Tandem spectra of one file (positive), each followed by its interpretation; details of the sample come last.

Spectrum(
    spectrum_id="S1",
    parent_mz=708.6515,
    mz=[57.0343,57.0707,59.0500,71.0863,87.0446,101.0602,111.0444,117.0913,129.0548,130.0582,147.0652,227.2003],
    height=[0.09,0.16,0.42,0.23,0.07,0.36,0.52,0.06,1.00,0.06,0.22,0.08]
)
Low-mass fragments fit 129.0548 C6H9O3+, 117.0913 C6H13O2+, 111.0444 C6H7O2+, 101.0602 C5H9O2+, 87.0446 C4H7O2+, 71.0863 C5H11+, 59.0500 C3H7O+, 57.0343 C3H5O+. No formula scored well. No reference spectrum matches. RT = 41.4 min

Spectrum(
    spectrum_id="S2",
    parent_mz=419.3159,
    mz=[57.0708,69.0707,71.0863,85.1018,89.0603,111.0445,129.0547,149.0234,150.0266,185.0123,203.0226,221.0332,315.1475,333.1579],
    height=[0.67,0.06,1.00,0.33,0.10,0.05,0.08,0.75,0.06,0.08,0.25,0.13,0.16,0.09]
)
Low-mass fragments fit 129.0547 C6H9O3+, 89.0603 C4H9O2+, 85.1018 C6H13+, 71.0863 C5H11+, 69.0707 C5H9+. No formula scored well. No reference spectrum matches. RT = 41.4 min

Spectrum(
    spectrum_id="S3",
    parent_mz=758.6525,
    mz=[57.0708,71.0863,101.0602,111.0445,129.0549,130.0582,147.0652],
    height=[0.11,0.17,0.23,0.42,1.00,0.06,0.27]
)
Low-mass fragments fit 129.0549 C6H9O3+, 111.0445 C6H7O2+, 101.0602 C5H9O2+, 71.0863 C5H11+. No formula scored well. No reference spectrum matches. RT = 41.4 min

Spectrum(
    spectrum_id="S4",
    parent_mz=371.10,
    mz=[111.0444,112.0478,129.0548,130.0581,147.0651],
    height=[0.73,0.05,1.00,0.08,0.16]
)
Reads as magnesium adduct ion (MgC11H23O12+). Confidence 0.54. RT = 41.4 min

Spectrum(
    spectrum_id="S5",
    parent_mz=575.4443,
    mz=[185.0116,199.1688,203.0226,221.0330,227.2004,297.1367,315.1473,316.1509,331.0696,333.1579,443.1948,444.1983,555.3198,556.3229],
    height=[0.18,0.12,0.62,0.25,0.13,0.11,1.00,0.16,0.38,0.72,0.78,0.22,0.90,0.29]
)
No formula scored well. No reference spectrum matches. RT = 41.4 min

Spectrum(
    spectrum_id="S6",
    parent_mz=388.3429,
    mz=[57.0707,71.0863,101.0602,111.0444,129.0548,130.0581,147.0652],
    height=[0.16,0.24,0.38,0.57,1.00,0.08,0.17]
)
Low-mass fragments fit 129.0548 C6H9O3+, 111.0444 C6H7O2+, 101.0602 C5H9O2+, 71.0863 C5H11+. No formula scored well. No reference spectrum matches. RT = 41.4 min

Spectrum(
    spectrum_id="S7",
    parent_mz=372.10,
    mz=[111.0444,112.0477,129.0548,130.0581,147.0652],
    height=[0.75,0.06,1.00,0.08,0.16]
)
Low-mass fragments fit 129.0548 C6H9O3+, 111.0444 C6H7O2+. No formula scored well. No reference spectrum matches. RT = 41.4 min

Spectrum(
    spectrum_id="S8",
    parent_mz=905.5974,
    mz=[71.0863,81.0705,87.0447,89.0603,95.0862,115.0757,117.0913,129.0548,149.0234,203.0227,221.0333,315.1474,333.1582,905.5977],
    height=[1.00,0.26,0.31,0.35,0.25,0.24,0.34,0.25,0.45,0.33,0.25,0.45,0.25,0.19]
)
Low-mass fragments fit 129.0548 C6H9O3+, 117.0913 C6H13O2+, 115.0757 C6H11O2+, 95.0862 C7H11+, 89.0603 C4H9O2+, 87.0447 C4H7O2+, 81.0705 C6H9+, 71.0863 C5H11+. Commonly read as 89.0603 (polyethylene glycol unit), though other structures fit. No formula scored well. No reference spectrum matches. RT = 41.4 min

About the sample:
Species: Theonella swinhoei
MS platform: Q Exactive
Preparation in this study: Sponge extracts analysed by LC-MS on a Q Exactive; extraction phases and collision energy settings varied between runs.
Title: Theonella swinhoei (white chemotype)
